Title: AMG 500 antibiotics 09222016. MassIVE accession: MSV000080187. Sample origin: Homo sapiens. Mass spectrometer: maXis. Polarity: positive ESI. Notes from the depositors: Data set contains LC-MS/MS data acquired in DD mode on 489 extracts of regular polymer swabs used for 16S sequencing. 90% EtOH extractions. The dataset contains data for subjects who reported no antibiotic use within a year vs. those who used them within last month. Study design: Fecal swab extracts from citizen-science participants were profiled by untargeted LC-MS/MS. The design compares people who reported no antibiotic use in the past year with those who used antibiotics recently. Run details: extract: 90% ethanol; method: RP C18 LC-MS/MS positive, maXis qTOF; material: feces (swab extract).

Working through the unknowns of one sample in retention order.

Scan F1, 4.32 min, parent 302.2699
87.0440 100 C4H7O2+
99.1138 3
102.0555 4 C4H8NO2+
104.0713 7 C4H10NO2+ (loss of C13H26O)
113.0636 5
133.1051 4
210.2260 3
212.2409 6
216.2282 4
218.8386 4
220.8854 4
240.2309 27
241.2354 6
247.2568 4
256.1957 4
274.2767 8
300.2881 20
302.2707 76 precursor
Call: Best ion formula, uncertain: C17H36NO3+. (p = 0.65)

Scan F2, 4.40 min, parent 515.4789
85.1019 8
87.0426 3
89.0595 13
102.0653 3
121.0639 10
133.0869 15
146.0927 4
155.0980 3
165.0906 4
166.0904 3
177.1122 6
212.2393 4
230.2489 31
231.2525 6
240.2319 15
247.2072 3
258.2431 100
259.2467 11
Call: Possibly a dimer of the ion at 258.2431. Low-mass fragments fit 133.0869 C6H13O3+, 89.0595 C4H9O2+, 85.1019 C6H13+. Commonly read as 133.0869 (polyethylene glycol unit), though other structures fit.

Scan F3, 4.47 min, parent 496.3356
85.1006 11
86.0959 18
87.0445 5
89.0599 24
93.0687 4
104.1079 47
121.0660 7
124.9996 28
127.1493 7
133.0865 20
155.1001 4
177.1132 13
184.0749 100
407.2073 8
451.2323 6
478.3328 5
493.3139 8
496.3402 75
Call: Low-mass fragments fit 133.0865 C6H13O3+, 127.1493 C9H19+, 121.0660 C8H9O+, 104.1079 C5H14NO+, 89.0599 C4H9O2+, 87.0445 C4H7O2+, 86.0959 C5H12N+, 85.1006 C6H13+. Commonly read as 133.0865 (polyethylene glycol unit), 104.1079 (choline), 89.0599 (polyethylene glycol unit), though other structures fit.

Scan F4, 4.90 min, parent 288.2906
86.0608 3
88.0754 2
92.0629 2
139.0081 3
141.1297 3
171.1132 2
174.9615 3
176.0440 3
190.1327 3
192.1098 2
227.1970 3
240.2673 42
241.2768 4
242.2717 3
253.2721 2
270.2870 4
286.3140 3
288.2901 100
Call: Ion C17H38NO2+, likely [M+H]+ of C17H37NO2; structure open.

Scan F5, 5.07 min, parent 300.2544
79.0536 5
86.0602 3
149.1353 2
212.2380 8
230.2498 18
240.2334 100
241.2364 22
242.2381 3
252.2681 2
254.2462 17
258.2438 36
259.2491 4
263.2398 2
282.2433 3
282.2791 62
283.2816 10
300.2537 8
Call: Mass differences fit C2H2O to 258.2438, C2H4O2 to 240.2334.

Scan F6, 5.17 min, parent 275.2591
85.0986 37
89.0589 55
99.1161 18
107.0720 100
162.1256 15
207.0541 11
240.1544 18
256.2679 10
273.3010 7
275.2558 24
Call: Low-mass fragments fit 99.1161 C7H15+, 89.0589 C4H9O2+. Commonly read as 89.0589 (polyethylene glycol unit), though other structures fit.

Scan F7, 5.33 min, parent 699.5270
85.1019 14 C6H13+
87.0439 7 C4H7O2+
89.0596 100 C4H9O2+
117.0906 14 C6H13O2+
131.0719 8
133.0866 100 C6H13O3+
134.0899 9
177.1136 44 C8H17O4+
221.1394 18 C10H21O5+
241.2558 11
265.1665 8 C12H25O6+
285.2783 15 C18H37O2+
329.3074 10 C20H41O3+
515.3347 8
516.3378 9
576.3613 9
696.4041 52
697.4017 16
Call: Ion C36H75O12+, likely [M+H]+ of C36H74O12; structure open. Class: Organooxygen compounds. (p = 0.89).
Possible structures for C36H74O12 [M+H]+ (probability): CCCCCCCCCCCCCCOCCOCCOCCOCCOCCOCCOCCOCCOCCOCCOCCO, p=0.47 | something else, p=0.53

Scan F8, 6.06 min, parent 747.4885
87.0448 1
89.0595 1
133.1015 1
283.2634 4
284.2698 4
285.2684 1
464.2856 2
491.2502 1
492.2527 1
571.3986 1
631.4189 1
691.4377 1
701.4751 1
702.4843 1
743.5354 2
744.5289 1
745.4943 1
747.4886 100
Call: Low-mass fragments fit 133.1015 C10H13+, 89.0595 C4H9O2+, 87.0448 C4H7O2+. Commonly read as 89.0595 (polyethylene glycol unit), though other structures fit.
